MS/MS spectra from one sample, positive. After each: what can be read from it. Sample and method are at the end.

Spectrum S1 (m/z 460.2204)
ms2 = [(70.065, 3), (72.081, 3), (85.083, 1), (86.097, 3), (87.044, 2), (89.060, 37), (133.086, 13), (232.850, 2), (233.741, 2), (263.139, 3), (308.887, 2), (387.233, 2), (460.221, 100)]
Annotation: Tentatively Dicoumaroyl Spermidine, O=C(C=Cc1ccc(O)cc1)NCCCCNCCCNC(=O)C=Cc1ccc(O)cc1 or a related isomer (C25H31N3O4, [M+Na]+). Another ion of the same compound would help confirm this. Observed at 3.0 min.
Annotated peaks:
  460.221: C25H31N3NaO4+ (precursor)
  263.139: C14H19N2O3+
  87.044: C4H7O2+
  86.097: C5H12N+
  72.081: C4H10N+
  70.065: C4H8N+

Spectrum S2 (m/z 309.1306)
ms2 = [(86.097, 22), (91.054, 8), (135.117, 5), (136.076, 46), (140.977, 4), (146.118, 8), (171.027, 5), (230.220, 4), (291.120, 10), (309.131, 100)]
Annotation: Candidate ion formulas, none certain: C11H21N2O8+ (78% of fragment height). Neutral losses: H2O to 291.120. Low-mass fragments fit 146.118 C7H16NO2+, 135.117 C10H15+, 91.054 C7H7+, 86.097 C5H12N+. Observed at 2.8 min.

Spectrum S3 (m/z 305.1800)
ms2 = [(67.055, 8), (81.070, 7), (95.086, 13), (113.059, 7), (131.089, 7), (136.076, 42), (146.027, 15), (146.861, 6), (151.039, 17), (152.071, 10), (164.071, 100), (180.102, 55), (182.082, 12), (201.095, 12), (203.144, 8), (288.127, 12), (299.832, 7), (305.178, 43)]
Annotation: Low-mass fragments fit 95.086 C7H11+, 81.070 C6H9+, 67.055 C5H7+. Observed at 2.9 min.

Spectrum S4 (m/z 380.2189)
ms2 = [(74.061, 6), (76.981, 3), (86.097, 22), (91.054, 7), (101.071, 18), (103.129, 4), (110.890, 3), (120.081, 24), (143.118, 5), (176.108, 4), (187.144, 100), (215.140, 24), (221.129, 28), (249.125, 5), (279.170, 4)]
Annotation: C19H30N3O5+; most likely C19H29N3O5 as [M+H]+. No structure assigned. Likely class: Polypeptides. Observed at 3.0 min.
Annotated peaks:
  249.125: C13H17N2O3+
  221.129: C12H17N2O2+
  215.140: C10H19N2O3+
  187.144: C9H19N2O2+
  143.118: C7H15N2O+
  120.081: C8H10N+
  101.071: C4H9N2O+
  91.054: C7H7+
  86.097: C5H12N+
  74.061: C3H8NO+
Structure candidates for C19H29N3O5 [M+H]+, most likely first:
  Thr-Phe-Ile, CCC(C)C(NC(=O)C(Cc1ccccc1)NC(=O)C(N)C(C)O)C(=O)O: 16%
  Thr-Phe-Leu, CC(C)CC(NC(=O)C(Cc1ccccc1)NC(=O)C(N)C(C)O)C(=O)O: 5%
  none of these: 79%

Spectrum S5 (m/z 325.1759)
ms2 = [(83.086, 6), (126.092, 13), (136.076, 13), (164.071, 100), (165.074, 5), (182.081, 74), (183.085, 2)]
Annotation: Ion formula probably C16H25N2O5+. This spectrum alone may not be enough to confirm it. Observed at 2.8 min.
Annotated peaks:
  182.081: C9H12NO3+
  164.071: C9H10NO2+
  136.076: C8H10NO+
  126.092: C7H12NO+
  83.086: C6H11+

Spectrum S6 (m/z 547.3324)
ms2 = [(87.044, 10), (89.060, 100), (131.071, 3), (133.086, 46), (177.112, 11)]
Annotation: [M+H]+ of C24H50O13, probably dodecaethylene glycol, OCCOCCOCCOCCOCCOCCOCCOCCOCCOCCOCCOCCO. Likely class: Organooxygen compounds. Observed at 2.9 min.
Annotated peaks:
  177.112: C8H17O4+ from *CCOCCOCCOCCO
  133.086: C6H13O3+ from *CCOCCOCCO
  89.060: C4H9O2+ from *CCOCCO
  87.044: C4H7O2+
Structure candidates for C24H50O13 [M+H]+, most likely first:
  dodecaethylene glycol, OCCOCCOCCOCCOCCOCCOCCOCCOCCOCCOCCOCCO: 84%
  none of these: 16%

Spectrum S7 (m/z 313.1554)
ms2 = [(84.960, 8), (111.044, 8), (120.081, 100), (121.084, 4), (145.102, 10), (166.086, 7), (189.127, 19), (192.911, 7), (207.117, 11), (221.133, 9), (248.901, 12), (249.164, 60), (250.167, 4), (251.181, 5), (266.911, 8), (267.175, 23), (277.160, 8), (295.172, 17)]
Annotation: Likely Phe-Phe, NC(Cc1ccccc1)C(=O)NC(Cc1ccccc1)C(=O)O or a close isomer (C18H20N2O3, [M+H]+). Likely class: Carboxylic acids and derivatives. Observed at 2.9 min.
Annotated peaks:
  221.133: C17H17+
  207.117: C16H15+
  189.127: C13H17O+
  166.086: C9H12NO2+
  145.102: C11H13+
  120.081: C8H10N+
  111.044: C6H7O2+
Structure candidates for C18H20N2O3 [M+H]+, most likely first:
  Phe-Phe, NC(Cc1ccccc1)C(=O)NC(Cc1ccccc1)C(=O)O: 84%
  none of these: 16%

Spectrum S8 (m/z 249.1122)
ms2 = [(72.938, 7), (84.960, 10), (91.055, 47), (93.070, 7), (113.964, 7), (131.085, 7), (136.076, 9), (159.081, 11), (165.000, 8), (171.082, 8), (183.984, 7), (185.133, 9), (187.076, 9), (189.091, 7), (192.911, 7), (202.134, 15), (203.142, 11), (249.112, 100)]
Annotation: Ion formula C14H17O4+; adduct and structure open. Observed at 3.0 min.

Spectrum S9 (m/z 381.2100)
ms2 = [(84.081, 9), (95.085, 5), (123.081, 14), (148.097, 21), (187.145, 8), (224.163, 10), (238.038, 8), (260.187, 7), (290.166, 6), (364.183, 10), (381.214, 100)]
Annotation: Candidate ion formulas, none certain: C16H30N4NaO5+ (83% of fragment height). Neutral losses: NH3 to 364.183. Low-mass fragments fit 148.097 C6H14NO3+, 123.081 C8H11O+, 95.085 C7H11+, 84.081 C5H10N+. Observed at 2.8 min.

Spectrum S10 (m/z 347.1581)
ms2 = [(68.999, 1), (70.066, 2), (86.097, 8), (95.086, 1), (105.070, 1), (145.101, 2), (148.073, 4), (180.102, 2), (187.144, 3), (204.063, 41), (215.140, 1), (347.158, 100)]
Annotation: Candidate ion formulas, none certain: C16H24N2NaO5+ (95% of fragment height). Low-mass fragments fit 86.097 C5H12N+. Observed at 2.8 min.

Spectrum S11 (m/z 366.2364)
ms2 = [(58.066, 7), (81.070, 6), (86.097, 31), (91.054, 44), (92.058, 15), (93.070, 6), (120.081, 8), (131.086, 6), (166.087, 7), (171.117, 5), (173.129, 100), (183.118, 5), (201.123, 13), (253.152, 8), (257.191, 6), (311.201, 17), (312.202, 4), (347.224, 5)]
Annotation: Low-mass fragments fit 131.086 C10H11+, 120.081 C8H10N+, 93.070 C7H9+, 91.054 C7H7+, 86.097 C5H12N+, 81.070 C6H9+, 58.066 C3H8N+. Observed at 2.9 min.

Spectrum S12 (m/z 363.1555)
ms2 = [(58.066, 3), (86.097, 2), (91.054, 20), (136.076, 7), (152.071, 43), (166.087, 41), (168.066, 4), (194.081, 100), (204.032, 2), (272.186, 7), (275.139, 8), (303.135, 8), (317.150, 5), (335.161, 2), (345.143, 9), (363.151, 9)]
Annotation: Ion formula probably C18H23N2O6+. Observed at 2.9 min.
Annotated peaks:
  345.143: C18H21N2O5+
  317.150: C17H21N2O4+
  303.135: C16H19N2O4+
  275.139: C15H19N2O3+
  194.081: C10H12NO3+
  168.066: C8H10NO3+
  166.087: C9H12NO2+
  152.071: C8H10NO2+
  136.076: C8H10NO+
  91.054: C7H7+

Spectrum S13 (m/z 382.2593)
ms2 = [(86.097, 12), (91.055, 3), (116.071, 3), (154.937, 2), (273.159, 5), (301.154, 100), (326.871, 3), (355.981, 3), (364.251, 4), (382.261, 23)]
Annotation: Ion formula C21H36NO5+; adduct and structure open. This scan alone may not settle the call. Some main peaks are unassigned, so the spectrum may be mixed. Observed at 3.0 min.

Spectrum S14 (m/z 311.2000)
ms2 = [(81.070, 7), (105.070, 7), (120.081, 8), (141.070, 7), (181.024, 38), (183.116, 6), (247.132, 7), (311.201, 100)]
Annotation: Low-mass fragments fit 141.070 C11H9+, 120.081 C8H10N+, 105.070 C8H9+, 81.070 C6H9+. Observed at 3.0 min.

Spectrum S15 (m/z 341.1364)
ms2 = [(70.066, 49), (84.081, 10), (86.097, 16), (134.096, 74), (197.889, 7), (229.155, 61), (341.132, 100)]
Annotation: Candidate ion formulas, none certain: C12H25N2O7S+ (92% of fragment height). Low-mass fragments fit 134.096 C9H12N+, 86.097 C5H12N+, 84.081 C5H10N+, 70.066 C4H8N+. Observed at 2.8 min.

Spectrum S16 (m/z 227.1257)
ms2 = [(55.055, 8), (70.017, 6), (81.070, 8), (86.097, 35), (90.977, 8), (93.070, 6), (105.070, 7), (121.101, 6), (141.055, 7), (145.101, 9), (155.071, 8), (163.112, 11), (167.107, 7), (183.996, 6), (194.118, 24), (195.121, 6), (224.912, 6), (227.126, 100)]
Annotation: Low-mass fragments fit 155.071 C8H11O3+, 93.070 C7H9+, 86.097 C5H12N+, 55.055 C4H7+. Observed at 2.9 min.

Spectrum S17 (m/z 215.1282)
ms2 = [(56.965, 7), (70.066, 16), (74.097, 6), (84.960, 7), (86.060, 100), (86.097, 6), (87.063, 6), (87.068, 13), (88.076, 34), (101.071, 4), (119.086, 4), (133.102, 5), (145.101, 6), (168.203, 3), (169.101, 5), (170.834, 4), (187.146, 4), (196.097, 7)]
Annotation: Low-mass fragments fit 169.101 C13H13+, 86.097 C5H12N+, 74.097 C4H12N+, 70.066 C4H8N+. Observed at 3.0 min.

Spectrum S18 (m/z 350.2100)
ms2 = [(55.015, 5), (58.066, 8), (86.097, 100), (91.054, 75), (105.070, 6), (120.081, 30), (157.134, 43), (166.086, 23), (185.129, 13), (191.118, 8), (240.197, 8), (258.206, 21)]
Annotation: Candidate ion formulas, none certain: C15H32N3O4S+ (96% of fragment height). Top candidate: [M+H]+ of C15H31N3O4S. If C15H32N3O4S+: assigned ions: 258.206 C14H28NO3+, 240.197 C14H26NO2+, 191.118 C11H15N2O+, 185.129 C9H17N2O2+, 166.086 C9H12NO2+, 157.134 C8H17N2O+, 120.081 C8H10N+, 105.070 C8H9+, 91.054 C7H7+, 86.097 C5H12N+, 58.066 C3H8N+. Observed at 2.9 min.

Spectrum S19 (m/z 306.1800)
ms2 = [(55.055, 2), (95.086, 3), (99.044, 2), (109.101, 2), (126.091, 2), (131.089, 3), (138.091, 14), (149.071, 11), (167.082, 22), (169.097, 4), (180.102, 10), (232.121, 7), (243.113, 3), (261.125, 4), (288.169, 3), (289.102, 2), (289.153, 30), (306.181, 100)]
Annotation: Ion formula probably C16H24N3O3+. Observed at 2.9 min.
Annotated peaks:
  306.181: C16H24N3O3+ (precursor)
  261.125: C14H17N2O3+
  243.113: C14H15N2O2+
  232.121: C13H16N2O2+•
  180.102: C10H14NO2+
  169.097: C8H13N2O2+
  167.082: C8H11N2O2+
  149.071: C8H9N2O+
  138.091: C8H12NO+
  126.091: C7H12NO+
  109.101: C8H13+
  99.044: C5H7O2+
  95.086: C7H11+
  55.055: C4H7+

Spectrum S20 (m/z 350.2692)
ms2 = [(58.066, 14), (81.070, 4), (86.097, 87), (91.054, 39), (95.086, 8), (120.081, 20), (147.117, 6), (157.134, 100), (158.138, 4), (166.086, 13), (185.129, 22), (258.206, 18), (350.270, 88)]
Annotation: C21H36NO3+; most likely C21H36NO3 as [M]+. No structure assigned. Observed at 2.9 min.
Annotated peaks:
  350.270: C21H36NO3+ (precursor)
  258.206: C14H28NO3+
  166.086: C9H12NO2+
  147.117: C11H15+
  120.081: C8H10N+
  95.086: C7H11+
  91.054: C7H7+
  86.097: C5H12N+
  58.066: C3H8N+
Structure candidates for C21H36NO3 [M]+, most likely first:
  C[N+](C)(CCCCCCCCCCC(O)C(=O)O)Cc1ccccc1 (in silico): 19%
  none of these: 81%

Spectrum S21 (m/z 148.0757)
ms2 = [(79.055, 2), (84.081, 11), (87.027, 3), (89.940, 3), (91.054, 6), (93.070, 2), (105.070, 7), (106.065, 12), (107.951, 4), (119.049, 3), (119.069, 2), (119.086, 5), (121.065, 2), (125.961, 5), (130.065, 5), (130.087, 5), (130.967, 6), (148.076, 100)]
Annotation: Ion formula C9H10NO+; adduct and structure open. Observed at 3.0 min.

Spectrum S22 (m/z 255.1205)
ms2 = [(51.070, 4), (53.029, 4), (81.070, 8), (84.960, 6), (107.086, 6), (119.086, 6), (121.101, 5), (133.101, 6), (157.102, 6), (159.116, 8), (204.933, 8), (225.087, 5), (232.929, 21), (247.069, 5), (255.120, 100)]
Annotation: Likely inorganic or metal-containing ion. This scan alone may not settle the call. Observed at 3.0 min.

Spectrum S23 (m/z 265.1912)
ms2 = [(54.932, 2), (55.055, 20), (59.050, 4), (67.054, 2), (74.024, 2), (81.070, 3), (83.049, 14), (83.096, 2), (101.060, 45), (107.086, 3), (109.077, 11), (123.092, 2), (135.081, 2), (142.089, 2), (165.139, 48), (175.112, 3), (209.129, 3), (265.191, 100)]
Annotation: Ion formula probably C15H25N2O2+. Observed at 3.0 min.
Annotated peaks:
  265.191: C15H25N2O2+ (precursor)
  209.129: C11H17N2O2+
  175.112: C12H15O+
  165.139: C10H17N2+
  135.081: C9H11O+
  123.092: C7H11N2+
  109.077: C6H9N2+
  107.086: C8H11+
  101.060: C5H9O2+
  83.049: C5H7O+
  81.070: C6H9+
  74.024: C2H4NO2+
  67.054: C5H7+
  59.050: C3H7O+
  55.055: C4H7+

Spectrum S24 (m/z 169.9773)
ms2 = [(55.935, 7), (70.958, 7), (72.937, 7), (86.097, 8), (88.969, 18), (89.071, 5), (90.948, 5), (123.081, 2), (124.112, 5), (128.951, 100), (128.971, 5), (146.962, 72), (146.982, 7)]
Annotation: Likely inorganic or metal-containing ion. Observed at 3.0 min.

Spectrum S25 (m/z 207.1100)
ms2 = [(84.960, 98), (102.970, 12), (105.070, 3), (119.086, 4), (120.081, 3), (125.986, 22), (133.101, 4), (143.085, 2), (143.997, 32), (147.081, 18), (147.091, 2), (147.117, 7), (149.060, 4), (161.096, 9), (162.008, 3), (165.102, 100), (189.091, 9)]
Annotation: Low-mass fragments fit 165.102 C9H13N2O+, 147.117 C11H15+. Observed at 2.9 min.

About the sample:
Source: Rattus norvegicus
MS platform: Q Exactive
Preparation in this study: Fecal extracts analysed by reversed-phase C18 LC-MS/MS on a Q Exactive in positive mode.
Material: feces
Setting: normal light-dark cycle
Treatment: control diet
Title: ONR Primary - Rat - fecal
